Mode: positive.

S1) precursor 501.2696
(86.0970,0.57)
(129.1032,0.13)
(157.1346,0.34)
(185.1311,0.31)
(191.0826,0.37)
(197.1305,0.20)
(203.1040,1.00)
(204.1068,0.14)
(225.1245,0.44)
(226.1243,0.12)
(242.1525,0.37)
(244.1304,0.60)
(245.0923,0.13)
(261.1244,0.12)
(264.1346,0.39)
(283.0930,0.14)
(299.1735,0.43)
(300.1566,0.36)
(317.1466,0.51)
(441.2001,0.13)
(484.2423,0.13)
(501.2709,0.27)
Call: Precursor loses NH3 to 484.2423. Low-mass fragments fit 86.0970 C5H12N+. Ranked ion formulas (unconfirmed): C26H37N4O6+, score 0.20. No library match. Observed at 1.2 min.

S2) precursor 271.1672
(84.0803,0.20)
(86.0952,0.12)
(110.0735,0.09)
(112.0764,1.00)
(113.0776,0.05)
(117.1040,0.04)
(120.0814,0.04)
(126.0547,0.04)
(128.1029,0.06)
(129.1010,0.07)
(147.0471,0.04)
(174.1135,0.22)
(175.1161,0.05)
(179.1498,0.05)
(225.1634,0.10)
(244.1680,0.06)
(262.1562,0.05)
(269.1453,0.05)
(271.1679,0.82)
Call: Ion C13H23N2O4+, likely [M+H]+ of C13H22N2O4; structure open. This scan alone may not settle the call. Observed at 1.5 min.
Peaks: 84.0803 = C5H10N+ loss of C8H13NO4 | 86.0952 = C5H12N+ loss of C8H11NO4 | 112.0764 = C6H10NO+ loss of C7H13NO3 | 117.1040 = C5H13N2O+ loss of C8H10O3 | 120.0814 = C8H10N+ loss of C5H13NO4 | 126.0547 = C6H8NO2+ loss of C7H15NO2 | 129.1010 = C6H13N2O+ loss of C7H10O3 | 174.1135 = C8H16NO3+ loss of C5H7NO | 271.1679 = C13H23N2O4+ (precursor)

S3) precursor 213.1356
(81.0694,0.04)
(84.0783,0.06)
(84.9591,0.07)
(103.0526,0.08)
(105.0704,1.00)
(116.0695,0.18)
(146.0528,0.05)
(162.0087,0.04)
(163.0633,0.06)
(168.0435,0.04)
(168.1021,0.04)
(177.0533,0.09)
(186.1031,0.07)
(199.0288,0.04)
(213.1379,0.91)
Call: Low-mass fragments fit 116.0695 C5H10NO2+, 105.0704 C8H9+. No formula scored well. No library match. Observed at 1.7 min.

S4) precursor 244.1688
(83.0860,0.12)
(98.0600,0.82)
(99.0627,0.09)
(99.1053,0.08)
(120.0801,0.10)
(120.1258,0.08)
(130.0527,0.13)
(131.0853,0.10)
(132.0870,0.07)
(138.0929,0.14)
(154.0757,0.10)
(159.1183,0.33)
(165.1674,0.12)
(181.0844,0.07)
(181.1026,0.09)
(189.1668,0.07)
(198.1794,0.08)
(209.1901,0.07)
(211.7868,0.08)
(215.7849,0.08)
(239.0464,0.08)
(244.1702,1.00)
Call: Tentative composition C16H22NO+. Observed at 3.8 min.
Peaks: 83.0860 = C6H11+ loss of C10H11NO | 98.0600 = C5H8NO+ loss of C11H14 | 120.0801 = C8H10N+ loss of C8H12O | 131.0853 = C10H11+ loss of C6H11NO | 138.0929 = C8H12NO+ loss of C8H10 | 159.1183 = C12H15+ loss of C4H7NO | 181.1026 = C14H13+ loss of C2H9NO | 244.1702 = C16H22NO+ (precursor)

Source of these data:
Species named by the depositors: Escherichia coli
Instrument: maXis 4G
Sample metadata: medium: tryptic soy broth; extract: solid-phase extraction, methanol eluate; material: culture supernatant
Project: AMG Bloom Attack
